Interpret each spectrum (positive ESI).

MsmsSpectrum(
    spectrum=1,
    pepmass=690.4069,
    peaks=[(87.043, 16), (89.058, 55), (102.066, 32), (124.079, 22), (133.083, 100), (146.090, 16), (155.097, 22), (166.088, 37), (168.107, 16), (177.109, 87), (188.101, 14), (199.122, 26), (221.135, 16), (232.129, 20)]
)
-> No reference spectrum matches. Formula: undetermined. Small ions: 89.058 C4H9O2+, 87.043 C4H7O2+. Possible markers: 89.058 (polyethylene glycol unit). Elutes at 5.0 min.

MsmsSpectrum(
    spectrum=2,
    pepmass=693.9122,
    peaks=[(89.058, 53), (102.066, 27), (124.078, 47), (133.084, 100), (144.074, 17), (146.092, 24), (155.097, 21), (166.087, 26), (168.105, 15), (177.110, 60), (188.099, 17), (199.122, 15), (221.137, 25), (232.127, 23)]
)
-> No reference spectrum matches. Formula: undetermined. Small ions: 89.058 C4H9O2+. Possible markers: 89.058 (polyethylene glycol unit). Elutes at 5.0 min.

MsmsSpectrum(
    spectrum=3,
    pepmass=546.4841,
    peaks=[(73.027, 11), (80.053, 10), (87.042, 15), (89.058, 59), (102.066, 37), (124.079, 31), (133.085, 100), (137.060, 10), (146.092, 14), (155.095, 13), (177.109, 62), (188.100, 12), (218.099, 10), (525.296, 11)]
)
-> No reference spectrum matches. Formula: undetermined. Small ions: 89.058 C4H9O2+, 87.042 C4H7O2+, 73.027 C3H5O2+. Possible markers: 89.058 (polyethylene glycol unit). Elutes at 5.0 min.

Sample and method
Organism or sample type: Homo sapiens
Instrument: maXis
This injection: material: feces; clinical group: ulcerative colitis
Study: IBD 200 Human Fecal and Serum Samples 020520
Tags: human, fecal, IBD
